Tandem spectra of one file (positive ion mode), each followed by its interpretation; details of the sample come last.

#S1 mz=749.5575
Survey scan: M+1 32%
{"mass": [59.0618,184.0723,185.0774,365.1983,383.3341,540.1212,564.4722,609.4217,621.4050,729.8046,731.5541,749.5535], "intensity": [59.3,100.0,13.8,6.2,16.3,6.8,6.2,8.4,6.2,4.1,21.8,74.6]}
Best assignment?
Ranked ion formulas (unconfirmed): C43H78N2O6P+ (score 0.08, explains 87%). Low-mass fragments fit 59.0618 C2H7N2+. Eluted at 308 s. Energy setting: 20.

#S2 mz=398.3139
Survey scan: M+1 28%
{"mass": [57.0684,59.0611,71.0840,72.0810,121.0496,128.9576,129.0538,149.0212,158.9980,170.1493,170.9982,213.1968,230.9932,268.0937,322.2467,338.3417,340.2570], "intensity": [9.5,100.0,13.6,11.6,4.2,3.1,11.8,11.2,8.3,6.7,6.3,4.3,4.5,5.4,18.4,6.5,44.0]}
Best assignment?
Low-mass fragments fit 72.0810 C4H10N+, 71.0840 C5H11+, 59.0611 C2H7N2+, 57.0684 C4H9+. Eluted at 311 s. Energy setting: 20.

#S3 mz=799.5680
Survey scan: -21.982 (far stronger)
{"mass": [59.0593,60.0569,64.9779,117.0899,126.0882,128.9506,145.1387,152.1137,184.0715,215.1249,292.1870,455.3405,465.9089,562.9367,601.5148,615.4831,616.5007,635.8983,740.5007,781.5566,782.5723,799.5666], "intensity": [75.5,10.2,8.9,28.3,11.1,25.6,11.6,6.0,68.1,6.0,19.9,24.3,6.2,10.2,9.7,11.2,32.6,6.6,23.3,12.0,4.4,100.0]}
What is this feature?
Losses from the precursor: H2O to 781.5566. Low-mass fragments fit 59.0593 C2H7N2+. Eluted at 317 s. Energy setting: 20.

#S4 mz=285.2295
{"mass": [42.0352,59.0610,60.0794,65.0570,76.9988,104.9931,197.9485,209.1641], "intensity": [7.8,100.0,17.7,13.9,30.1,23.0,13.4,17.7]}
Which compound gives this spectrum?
Low-mass fragments fit 60.0794 C3H10N+, 59.0610 C2H7N2+, 42.0352 C2H4N+. Eluted at 329 s. Energy setting: 20.

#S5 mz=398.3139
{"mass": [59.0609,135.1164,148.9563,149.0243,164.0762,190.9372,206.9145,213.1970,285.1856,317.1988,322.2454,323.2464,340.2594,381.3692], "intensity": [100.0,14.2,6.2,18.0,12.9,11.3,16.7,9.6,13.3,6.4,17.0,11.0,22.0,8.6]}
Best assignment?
Ranked ion formulas (unconfirmed): C20H40N5O3+ (score 0.10, explains 66%). Low-mass fragments fit 59.0609 C2H7N2+. Eluted at 335 s. Energy setting: 20.

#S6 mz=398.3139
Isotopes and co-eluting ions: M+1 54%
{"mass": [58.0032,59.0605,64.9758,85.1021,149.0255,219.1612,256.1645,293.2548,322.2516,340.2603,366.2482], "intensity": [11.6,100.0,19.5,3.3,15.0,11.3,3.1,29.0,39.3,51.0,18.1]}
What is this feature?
Low-mass fragments fit 59.0605 C2H7N2+. Eluted at 339 s. Energy setting: 20.

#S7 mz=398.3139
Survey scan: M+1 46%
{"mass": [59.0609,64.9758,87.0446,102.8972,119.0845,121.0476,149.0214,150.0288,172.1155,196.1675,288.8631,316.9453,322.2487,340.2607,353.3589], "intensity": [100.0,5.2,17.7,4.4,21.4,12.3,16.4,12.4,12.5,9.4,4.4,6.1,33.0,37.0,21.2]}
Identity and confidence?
Ranked ion formulas (unconfirmed): C20H40N5O3+ (score 0.27, explains 72%). Low-mass fragments fit 87.0446 C4H7O2+, 59.0609 C2H7N2+. Eluted at 343 s. Energy setting: 20.

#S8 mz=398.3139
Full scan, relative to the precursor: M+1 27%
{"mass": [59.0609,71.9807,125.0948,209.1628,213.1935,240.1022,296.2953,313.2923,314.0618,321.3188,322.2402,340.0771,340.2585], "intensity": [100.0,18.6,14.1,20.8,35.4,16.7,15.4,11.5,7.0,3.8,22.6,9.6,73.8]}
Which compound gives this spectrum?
Ranked ion formulas (unconfirmed): C20H40N5O3+ (score 0.28, explains 74%). Low-mass fragments fit 59.0609 C2H7N2+. Eluted at 351 s. Energy setting: 20.

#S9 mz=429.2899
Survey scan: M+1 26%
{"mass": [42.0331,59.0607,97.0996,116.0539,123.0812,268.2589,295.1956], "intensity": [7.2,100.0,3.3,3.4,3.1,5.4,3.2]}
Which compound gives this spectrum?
Low-mass fragments fit 59.0607 C2H7N2+, 42.0331 C2H4N+. Eluted at 435 s. Energy setting: 20.

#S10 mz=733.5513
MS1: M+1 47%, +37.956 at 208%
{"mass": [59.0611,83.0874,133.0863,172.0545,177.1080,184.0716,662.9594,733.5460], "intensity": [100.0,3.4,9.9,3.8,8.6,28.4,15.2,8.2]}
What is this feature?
Peaks explained: 184.0716 C5H15NO4P+, 59.0611 C2H7N2+. Tentative composition C39H78N2O8P+. Eluted at 440 s. Energy setting: 20.

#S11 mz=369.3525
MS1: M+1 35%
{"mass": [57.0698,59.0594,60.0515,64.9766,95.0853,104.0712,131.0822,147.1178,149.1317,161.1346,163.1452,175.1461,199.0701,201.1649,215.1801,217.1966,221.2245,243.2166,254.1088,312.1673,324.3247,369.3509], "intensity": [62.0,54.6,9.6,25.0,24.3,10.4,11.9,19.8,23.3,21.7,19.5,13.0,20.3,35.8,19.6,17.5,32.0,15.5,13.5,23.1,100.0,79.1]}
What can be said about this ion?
The ion is C27H45+. This scan alone may not settle the call. Eluted at 445 s. Energy setting: 20.

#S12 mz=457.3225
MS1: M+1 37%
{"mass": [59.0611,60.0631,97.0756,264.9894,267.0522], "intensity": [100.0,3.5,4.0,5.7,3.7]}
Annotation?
Ranked ion formulas (unconfirmed): C31H41N2O+ (score 0.26, explains 58%). Low-mass fragments fit 59.0611 C2H7N2+. Eluted at 447 s. Energy setting: 20.

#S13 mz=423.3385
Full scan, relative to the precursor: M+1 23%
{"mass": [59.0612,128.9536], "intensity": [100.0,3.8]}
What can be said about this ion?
Ranked ion formulas (unconfirmed): C28H43N2O+ (score 0.36, explains 79%). Low-mass fragments fit 59.0612 C2H7N2+. Eluted at 447 s. Energy setting: 20.

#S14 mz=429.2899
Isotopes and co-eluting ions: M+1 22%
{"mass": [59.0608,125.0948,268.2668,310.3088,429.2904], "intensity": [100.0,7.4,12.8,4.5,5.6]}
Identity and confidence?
Ranked ion formulas (unconfirmed): C29H37N2O+ (score 0.28, explains 60%). Low-mass fragments fit 59.0608 C2H7N2+. Eluted at 447 s. Energy setting: 20.

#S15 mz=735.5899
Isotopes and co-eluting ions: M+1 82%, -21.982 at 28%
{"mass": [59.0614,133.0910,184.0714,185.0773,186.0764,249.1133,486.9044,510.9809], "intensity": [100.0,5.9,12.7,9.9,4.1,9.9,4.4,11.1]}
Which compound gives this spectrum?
Ranked ion formulas (unconfirmed): C43H79N2O7+ (score 0.08, explains 74%). Low-mass fragments fit 59.0614 C2H7N2+. Eluted at 448 s. Energy setting: 20.

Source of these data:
Source given for the study: Mesocricetus auratus
Mass spectrometer: Agilent 6545 QTOF
Sample metadata: chromatography: Reversed phase; Agilent InfinityLab Poroshell 120 EC-C18 (100 x 3mm,2.7um); material: Brain
Dataset: Advanced Lipidomics Using UHPLC-ESI-QTOF-MS/MS Reveals Novel Lipids in Hibernating Syrian Hamsters
Repository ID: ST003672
